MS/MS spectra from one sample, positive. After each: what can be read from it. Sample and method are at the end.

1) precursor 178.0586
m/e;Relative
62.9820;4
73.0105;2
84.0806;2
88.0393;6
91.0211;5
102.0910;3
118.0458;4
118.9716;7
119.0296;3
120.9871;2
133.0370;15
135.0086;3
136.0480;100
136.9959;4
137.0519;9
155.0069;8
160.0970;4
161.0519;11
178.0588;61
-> [M+Na]+ of C6H9N3O2, probably histidine, NC(Cc1c[nH]cn1)C(=O)O. Class: Carboxylic acids and derivatives. It comes off at 17 s.
Structure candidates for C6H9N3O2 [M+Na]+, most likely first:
- histidine, NC(Cc1c[nH]cn1)C(=O)O: 78%
- NC(Cc1cn2n1C2)C(=O)O: 3%
- not listed: 19%
Peak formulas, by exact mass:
- 88.0393 = C3H6NO2+ (C3H3N2Na lost)
- 133.0370 = C5H6N2NaO+ (CH3NO lost)
- 136.0480 = C4H7N3NaO+ (C2H2O lost)
- 178.0588 = C6H9N3NaO2+ precursor

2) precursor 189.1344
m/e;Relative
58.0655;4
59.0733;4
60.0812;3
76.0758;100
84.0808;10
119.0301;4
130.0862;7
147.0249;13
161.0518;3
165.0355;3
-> Best ion formula, uncertain: C7H17N4O2+. It comes off at 17 s.
Peak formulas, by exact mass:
- 76.0758 = C3H10NO+
- 84.0808 = C5H10N+
- 130.0862 = C6H12NO2+ (CH5N3 lost)

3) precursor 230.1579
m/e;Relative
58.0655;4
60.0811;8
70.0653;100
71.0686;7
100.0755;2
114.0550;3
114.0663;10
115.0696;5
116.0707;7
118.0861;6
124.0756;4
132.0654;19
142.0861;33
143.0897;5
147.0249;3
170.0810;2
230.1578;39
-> Ion formula C11H21N2O3+; adduct and structure open. What was isolated is the M+1 isotope of that ion. It comes off at 18 s.

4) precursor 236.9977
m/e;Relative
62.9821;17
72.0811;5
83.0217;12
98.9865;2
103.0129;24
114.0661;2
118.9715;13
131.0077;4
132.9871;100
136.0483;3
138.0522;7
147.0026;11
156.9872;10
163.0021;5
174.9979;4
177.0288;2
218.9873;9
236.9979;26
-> Reads as inorganic or metal-containing ion. A better scan would help confirm this. It comes off at 18 s.

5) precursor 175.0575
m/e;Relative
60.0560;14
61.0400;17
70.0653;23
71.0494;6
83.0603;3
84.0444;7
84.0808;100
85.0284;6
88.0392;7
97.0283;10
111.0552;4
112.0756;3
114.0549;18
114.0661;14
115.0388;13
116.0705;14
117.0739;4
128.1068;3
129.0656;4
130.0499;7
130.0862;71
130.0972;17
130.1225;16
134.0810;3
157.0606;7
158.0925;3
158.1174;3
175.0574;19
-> Small ions: 130.0499 C5H8NO3+, 114.0661 C4H8N3O+, 84.0444 C4H6NO+, 70.0653 C4H8N+. It comes off at 18 s.

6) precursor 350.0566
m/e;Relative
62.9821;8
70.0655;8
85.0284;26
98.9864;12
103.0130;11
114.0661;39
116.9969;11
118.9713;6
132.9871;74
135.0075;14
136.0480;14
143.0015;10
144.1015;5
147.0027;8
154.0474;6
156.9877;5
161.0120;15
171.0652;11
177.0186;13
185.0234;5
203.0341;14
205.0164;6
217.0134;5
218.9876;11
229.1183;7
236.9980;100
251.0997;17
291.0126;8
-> Tentative formulas, best first: C12H17ClN3O5S+ 0.15. Small ions: 114.0661 C4H8N3O+, 85.0284 C4H5O2+, 70.0655 C4H8N+. It comes off at 19 s.

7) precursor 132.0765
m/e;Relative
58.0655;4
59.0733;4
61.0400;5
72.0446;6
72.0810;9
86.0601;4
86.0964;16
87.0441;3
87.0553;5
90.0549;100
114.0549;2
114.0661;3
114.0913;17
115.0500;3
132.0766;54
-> [M+H]+ of C4H9N3O2, probably Creatine, CN(CC(=O)O)C(=N)N. Class: Carboxylic acids and derivatives. It comes off at 19 s.
Structure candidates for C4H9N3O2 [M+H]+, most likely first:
- Creatine, CN(CC(=O)O)C(=N)N: 81%
- not listed: 19%
Peak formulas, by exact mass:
- 58.0655 = C3H8N+ (CH2N2O2 lost)
- 72.0446 = C3H6NO+ (CH4N2O lost)
- 87.0553 = C3H7N2O+ (CH3NO lost)
- 90.0549 = C3H8NO2+ (CH2N2 lost)
- 132.0766 = C4H10N3O2+ precursor

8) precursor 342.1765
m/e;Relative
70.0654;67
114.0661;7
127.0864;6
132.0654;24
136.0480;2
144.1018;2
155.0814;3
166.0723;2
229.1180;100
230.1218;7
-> Best ion formula, uncertain: C14H24N5O5+. It comes off at 20 s.
Peak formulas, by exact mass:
- 70.0654 = C4H8N+
- 114.0661 = C4H8N3O+
- 127.0864 = C6H11N2O+
- 132.0654 = C5H10NO3+
- 229.1180 = C10H17N2O4+

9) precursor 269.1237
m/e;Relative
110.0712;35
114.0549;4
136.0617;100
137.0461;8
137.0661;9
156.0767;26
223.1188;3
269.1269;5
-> Best ion formula, uncertain: C11H17N4O4+. It comes off at 21 s.

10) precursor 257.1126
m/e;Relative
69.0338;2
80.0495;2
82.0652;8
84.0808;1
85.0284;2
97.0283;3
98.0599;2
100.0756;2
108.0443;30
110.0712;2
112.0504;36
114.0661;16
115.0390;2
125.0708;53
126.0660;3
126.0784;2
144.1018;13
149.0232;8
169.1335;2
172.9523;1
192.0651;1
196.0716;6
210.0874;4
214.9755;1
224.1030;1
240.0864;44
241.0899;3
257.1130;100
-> Likely formula C11H16N2O5 ([M+H]+, ion C11H17N2O5+). It comes off at 22 s.
Structure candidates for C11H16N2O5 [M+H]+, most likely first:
- 1-(beta-Ribofuranosyl)-1,4-dihydronicotinamide, NC(=O)C1=CN(C2OC(CO)C(O)C2O)C=CC1: 45%
- not listed: 55%
Peak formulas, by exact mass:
- 82.0652 = C5H8N+
- 97.0283 = C5H5O2+
- 100.0756 = C5H10NO+
- 108.0443 = C6H6NO+
- 125.0708 = C6H9N2O+
- 144.1018 = C7H14NO2+
- 149.0232 = C8H5O3+
- 169.1335 = C9H17N2O+ (C2O4 lost)
- 240.0864 = C11H14NO5+ (NH3 lost)
- 257.1130 = C11H17N2O5+ precursor

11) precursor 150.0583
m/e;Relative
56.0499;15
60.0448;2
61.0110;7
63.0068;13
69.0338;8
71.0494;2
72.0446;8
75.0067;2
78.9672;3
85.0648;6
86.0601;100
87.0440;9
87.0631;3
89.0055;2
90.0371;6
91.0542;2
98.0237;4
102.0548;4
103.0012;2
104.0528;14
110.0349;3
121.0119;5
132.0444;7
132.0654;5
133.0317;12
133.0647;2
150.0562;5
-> Tentatively Methionine, CSCCC(N)C(=O)O (C5H11NO2S, [M+H]+). It comes off at 23 s.
Structure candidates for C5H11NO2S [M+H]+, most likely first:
- Methionine, CSCCC(N)C(=O)O: 53%
- not listed: 47%
Peak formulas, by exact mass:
- 56.0499 = C3H6N+ (C2H6O2S lost)
- 61.0110 = C2H5S+ (C3H7NO2 lost)
- 69.0338 = C4H5O+ (CH7NOS lost)
- 72.0446 = C3H6NO+ (C2H6OS lost)
- 85.0648 = C5H9O+ (H3NOS lost)
- 86.0601 = C4H8NO+ (CH4OS lost)
- 87.0440 = C4H7O2+ (CH5NS lost)
- 90.0371 = C3H8NS+ (C2H4O2 lost)
- 104.0528 = C4H10NS+ (CH2O2 lost)
- 133.0317 = C5H9O2S+ (NH3 lost)

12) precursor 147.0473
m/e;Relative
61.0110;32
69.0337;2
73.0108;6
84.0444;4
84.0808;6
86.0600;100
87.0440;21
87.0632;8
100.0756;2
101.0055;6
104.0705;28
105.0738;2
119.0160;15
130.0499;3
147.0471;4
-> Ion formula C6H11O2S+; adduct and structure open. This ion alone may not settle the call. Much of the strong signal is not assigned to this ion. It comes off at 23 s.

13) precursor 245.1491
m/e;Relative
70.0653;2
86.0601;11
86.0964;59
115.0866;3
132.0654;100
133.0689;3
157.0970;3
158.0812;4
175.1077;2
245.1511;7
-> [M+H]+ of C11H20N2O4; probably CC(C)CC(N)C(=O)N1CC(O)CC1C(=O)O or a near isomer. Class: Carboxylic acids and derivatives. It comes off at 24 s.
Structure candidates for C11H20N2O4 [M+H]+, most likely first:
- CC(C)CC(N)C(=O)N1CC(O)CC1C(=O)O: 70%
- isoleucyl-hydroxyproline, CCC(C)C(N)C(=O)N1CC(O)CC1C(=O)O: 13%
- not listed: 17%
Peak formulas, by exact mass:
- 86.0601 = C4H8NO+
- 86.0964 = C5H12N+
- 132.0654 = C5H10NO3+
- 158.0812 = C7H12NO3+ (C4H9NO lost)
- 245.1511 = C11H21N2O4+ precursor

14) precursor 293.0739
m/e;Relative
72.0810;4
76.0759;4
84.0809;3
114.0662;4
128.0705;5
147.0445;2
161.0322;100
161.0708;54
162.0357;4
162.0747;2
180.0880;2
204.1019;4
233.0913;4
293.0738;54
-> Best ion formula, uncertain: C11H14N2NaO6+. It comes off at 24 s.
Peak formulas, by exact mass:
- 76.0759 = C3H10NO+
- 128.0705 = C6H10NO2+
- 161.0322 = C6H6N2NaO2+
- 161.0708 = C9H9N2O+
- 293.0738 = C11H14N2NaO6+ precursor

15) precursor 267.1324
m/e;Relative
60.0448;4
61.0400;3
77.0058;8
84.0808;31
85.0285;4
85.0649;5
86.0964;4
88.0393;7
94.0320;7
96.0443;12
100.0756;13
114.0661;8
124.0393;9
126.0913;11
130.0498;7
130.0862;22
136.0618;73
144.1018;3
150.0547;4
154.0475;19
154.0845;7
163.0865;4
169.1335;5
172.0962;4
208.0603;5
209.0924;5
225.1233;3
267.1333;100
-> Small ions: 169.1335 C9H17N2O+, 136.0618 C5H6N5+, 130.0862 C6H12NO2+, 130.0498 C5H8NO3+, 126.0913 C7H12NO+, 124.0393 C6H6NO2+, 114.0661 C4H8N3O+, 100.0756 C5H10NO+, 96.0443 C5H6NO+, 88.0393 C3H6NO2+, 86.0964 C5H12N+, 85.0649 C5H9O+, 85.0285 C4H5O2+, 84.0808 C5H10N+, 60.0448 C2H6NO+. It comes off at 25 s.

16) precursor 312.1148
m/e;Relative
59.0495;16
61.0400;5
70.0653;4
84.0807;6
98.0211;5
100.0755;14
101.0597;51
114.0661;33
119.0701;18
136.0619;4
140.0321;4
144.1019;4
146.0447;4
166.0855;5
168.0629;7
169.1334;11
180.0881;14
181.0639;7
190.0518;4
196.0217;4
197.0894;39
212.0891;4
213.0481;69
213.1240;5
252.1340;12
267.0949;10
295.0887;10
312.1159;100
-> Losses from the precursor: NH3 to 295.0887. Small ions: 144.1019 C7H14NO2+, 119.0701 C5H11O3+, 114.0661 C4H8N3O+, 101.0597 C5H9O2+, 100.0755 C5H10NO+, 84.0807 C5H10N+, 70.0653 C4H8N+, 59.0495 C3H7O+. It comes off at 26 s.

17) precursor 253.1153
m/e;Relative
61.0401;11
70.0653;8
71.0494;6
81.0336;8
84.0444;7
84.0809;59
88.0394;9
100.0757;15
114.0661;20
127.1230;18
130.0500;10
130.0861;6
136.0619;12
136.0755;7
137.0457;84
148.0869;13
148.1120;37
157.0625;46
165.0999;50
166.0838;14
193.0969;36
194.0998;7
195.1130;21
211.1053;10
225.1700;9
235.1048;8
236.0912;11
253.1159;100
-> Best ion formula, uncertain: C10H18N2NaO4+. It comes off at 28 s.
Peak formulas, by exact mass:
- 70.0653 = C4H8N+
- 71.0494 = C4H7O+
- 81.0336 = C5H5O+
- 84.0444 = C4H6NO+
- 84.0809 = C5H10N+
- 88.0394 = C3H6NO2+
- 100.0757 = C5H10NO+
- 127.1230 = C7H15N2+
- 130.0500 = C5H8NO3+
- 130.0861 = C6H12NO2+
- 136.0755 = C8H10NO+
- 165.0999 = C7H14N2NaO+ (C3H4O3 lost)
- 166.0838 = C7H13NNaO2+ (C3H5NO2 lost)
- 193.0969 = C10H13N2O2+ (H5NaO2 lost)
- 195.1130 = C10H15N2O2+ (H3NaO2 lost)
- 211.1053 = C8H16N2NaO3+ (C2H2O lost)
- 235.1048 = C10H16N2NaO3+ (H2O lost)
- 253.1159 = C10H18N2NaO4+ precursor

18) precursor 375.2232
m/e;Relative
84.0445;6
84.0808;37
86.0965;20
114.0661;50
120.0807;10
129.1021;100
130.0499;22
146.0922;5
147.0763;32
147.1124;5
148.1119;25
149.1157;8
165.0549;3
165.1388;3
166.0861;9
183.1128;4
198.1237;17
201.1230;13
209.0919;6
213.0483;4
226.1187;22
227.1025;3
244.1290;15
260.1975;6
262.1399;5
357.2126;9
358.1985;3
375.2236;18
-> [M+H]+ of C16H30N4O6; a weak lead is Asp-Lys-Ile, CCC(C)C(NC(=O)C(CCCCN)NC(=O)C(N)CC(=O)O)C(=O)O or something close to it. It comes off at 29 s.
Peak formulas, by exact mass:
- 84.0445 = C4H6NO+
- 84.0808 = C5H10N+
- 86.0965 = C5H12N+
- 114.0661 = C4H8N3O+
- 120.0807 = C8H10N+
- 129.1021 = C6H13N2O+
- 130.0499 = C5H8NO3+
- 146.0922 = C5H12N3O2+
- 147.0763 = C5H11N2O3+
- 147.1124 = C6H15N2O2+
- 148.1119 = C10H14N+
- 166.0861 = C9H12NO2+
- 198.1237 = C9H16N3O2+
- 201.1230 = C9H17N2O3+
- 226.1187 = C10H16N3O3+
- 244.1290 = C10H18N3O4+
- 260.1975 = C12H26N3O3+
- 262.1399 = C10H20N3O5+
- 357.2126 = C16H29N4O5+ (H2O lost)
- 375.2236 = C16H31N4O6+ precursor

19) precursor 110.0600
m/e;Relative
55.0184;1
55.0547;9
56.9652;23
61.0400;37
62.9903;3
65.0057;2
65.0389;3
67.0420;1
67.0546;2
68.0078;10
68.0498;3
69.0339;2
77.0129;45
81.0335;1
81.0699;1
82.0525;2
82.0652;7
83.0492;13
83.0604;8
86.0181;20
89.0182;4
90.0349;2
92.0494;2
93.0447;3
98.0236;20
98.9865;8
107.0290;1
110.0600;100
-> Best ion formula, uncertain: C6H8NO+. Much of the strong signal is not assigned to this ion. It comes off at 29 s.

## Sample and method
Organism or sample type: Homo sapiens
Mass spectrometer: Q Exactive
Material: urine
Method: C18 RP-UHPLC, positive mode, Q Exactive
Clinical group: no diabetes, overweight
Project: IIN - Seed Urine Data
Keywords: Urine, Diabetes, Human
